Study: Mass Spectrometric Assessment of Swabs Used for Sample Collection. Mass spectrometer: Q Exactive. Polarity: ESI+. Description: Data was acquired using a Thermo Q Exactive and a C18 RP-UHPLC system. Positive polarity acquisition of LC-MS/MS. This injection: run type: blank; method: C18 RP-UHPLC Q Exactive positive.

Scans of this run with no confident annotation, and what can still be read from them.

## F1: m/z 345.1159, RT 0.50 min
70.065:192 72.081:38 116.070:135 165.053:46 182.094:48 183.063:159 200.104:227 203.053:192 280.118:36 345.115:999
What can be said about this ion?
Precursor loses C6H10O5 to 183.063, C6H12O6 to 165.053. Fragments with one fitting formula: 116.070 C5H10NO2+, 72.081 C4H10N+, 70.065 C4H8N+. No confident formula. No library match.

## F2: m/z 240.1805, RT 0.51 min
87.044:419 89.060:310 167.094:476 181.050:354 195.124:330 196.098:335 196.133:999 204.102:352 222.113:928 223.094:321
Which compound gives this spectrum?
The ion is C10H26NO5+. A better scan would help confirm this.

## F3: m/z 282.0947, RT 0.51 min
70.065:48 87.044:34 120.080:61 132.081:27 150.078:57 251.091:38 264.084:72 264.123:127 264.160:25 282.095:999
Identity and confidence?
Precursor loses H2O to 264.084. Fragments with one fitting formula: 150.078 C6H8N5+, 132.081 C9H10N+, 120.080 C8H10N+, 87.044 C4H7O2+, 70.065 C4H8N+. No confident formula. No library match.

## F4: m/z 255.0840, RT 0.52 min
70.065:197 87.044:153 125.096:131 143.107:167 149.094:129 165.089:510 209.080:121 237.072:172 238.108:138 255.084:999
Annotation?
Precursor loses CH2O2 to 209.080. Fragments with one fitting formula: 143.107 C8H15O2+, 125.096 C8H13O+, 87.044 C4H7O2+, 70.065 C4H8N+. No confident formula. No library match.

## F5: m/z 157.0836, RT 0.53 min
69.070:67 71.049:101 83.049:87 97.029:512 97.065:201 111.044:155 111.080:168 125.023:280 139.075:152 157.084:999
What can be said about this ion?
Best ion formula, uncertain: C6H14NaO3+. A better scan would help confirm this.

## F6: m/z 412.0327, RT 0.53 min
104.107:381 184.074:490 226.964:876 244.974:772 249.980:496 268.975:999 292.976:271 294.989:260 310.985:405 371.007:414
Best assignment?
Likely inorganic or metal-containing ion. (p = 0.80)

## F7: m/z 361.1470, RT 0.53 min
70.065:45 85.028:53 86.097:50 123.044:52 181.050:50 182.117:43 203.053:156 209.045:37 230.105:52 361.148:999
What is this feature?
Fragments with one fitting formula: 123.044 C7H7O2+, 86.097 C5H12N+, 85.028 C4H5O2+, 70.065 C4H8N+. No confident formula. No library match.

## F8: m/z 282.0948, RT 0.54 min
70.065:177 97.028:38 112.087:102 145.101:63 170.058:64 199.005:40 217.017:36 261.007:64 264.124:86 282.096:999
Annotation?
Fragments with one fitting formula: 112.087 C5H10N3+, 97.028 C5H5O2+, 70.065 C4H8N+. No confident formula. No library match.

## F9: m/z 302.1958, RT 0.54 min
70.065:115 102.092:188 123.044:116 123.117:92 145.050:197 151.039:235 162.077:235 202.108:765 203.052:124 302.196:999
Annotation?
Best ion formula, uncertain: C15H28NO5+. (p = 0.56).
Peak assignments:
  302.196 C15H28NO5+ (precursor)
  202.108 C9H16NO4+ (C6H12O lost)
  162.077 C6H12NO4+ (C9H16O lost)
  151.039 C8H7O3+ (C7H21NO2 lost)
  145.050 C6H9O4+ (C9H19NO lost)
  123.117 C9H15+ (C6H13NO5 lost)
  123.044 C7H7O2+ (C8H21NO3 lost)
  102.092 C5H12NO+
  70.065 C4H8N+
Chance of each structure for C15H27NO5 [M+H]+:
  22% CC1(C)CC(O)CC(C)(C)N1CCOC(=O)CCC(=O)O
  8% CC1(C)CC(O)CC(C)(C)N1CCOC(=O)CCOC=O
  70% other

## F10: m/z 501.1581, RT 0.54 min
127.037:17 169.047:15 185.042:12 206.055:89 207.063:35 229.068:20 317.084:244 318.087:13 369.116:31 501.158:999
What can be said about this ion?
[M+Na]+ of C20H30O13; a weak lead is COc1cc(OC)c(OC2OC(COC3OCC(O)(CO)C3O)C(O)C(O)C2O)c(OC)c1 or something close to it. Likely class: Organooxygen compounds. (p = 0.50).
Peak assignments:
  501.158 C20H30NaO13+ (precursor)
  369.116 C15H22NaO9+ (C5H8O4 lost)
  317.084 C11H18NaO9+ (C9H12O4 lost)
  229.068 C8H14NaO6+
  207.063 C9H12NaO4+
  206.055 C9H11NaO4+•
  185.042 C6H10NaO5+
  169.047 C6H10NaO4+
  127.037 C4H8NaO3+

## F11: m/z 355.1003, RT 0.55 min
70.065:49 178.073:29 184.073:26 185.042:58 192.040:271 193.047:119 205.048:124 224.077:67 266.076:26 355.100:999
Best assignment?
Precursor loses C6H10O5 to 193.047. Fragments with one fitting formula: 70.065 C4H8N+. No confident formula. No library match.

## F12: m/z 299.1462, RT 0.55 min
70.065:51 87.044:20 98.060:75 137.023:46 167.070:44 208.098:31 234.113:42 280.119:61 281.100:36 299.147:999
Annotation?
Fragments with one fitting formula: 98.060 C5H8NO+, 87.044 C4H7O2+, 70.065 C4H8N+. No confident formula. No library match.

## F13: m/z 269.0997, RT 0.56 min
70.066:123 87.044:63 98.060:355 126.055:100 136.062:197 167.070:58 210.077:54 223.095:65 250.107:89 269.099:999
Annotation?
Precursor loses CH2O2 to 223.095. Fragments with one fitting formula: 136.062 C5H6N5+, 126.055 C6H8NO2+, 98.060 C5H8NO+, 87.044 C4H7O2+, 70.066 C4H8N+. No confident formula. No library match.

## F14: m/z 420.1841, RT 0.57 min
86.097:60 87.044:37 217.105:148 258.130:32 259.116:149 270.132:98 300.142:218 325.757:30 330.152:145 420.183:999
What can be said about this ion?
Precursor loses C8H13NO5 to 217.105. Fragments with one fitting formula: 87.044 C4H7O2+, 86.097 C5H12N+. Ranked ion formulas (unconfirmed): C16H31NNaO10+ (score 0.38, explains 80%); C22H30NO5S+ (score 0.28, explains 80%). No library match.

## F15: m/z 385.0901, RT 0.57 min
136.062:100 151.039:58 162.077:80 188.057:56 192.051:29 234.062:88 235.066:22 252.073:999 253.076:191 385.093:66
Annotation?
Fragments with one fitting formula: 162.077 C7H8N5+, 136.062 C5H6N5+. No confident formula. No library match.
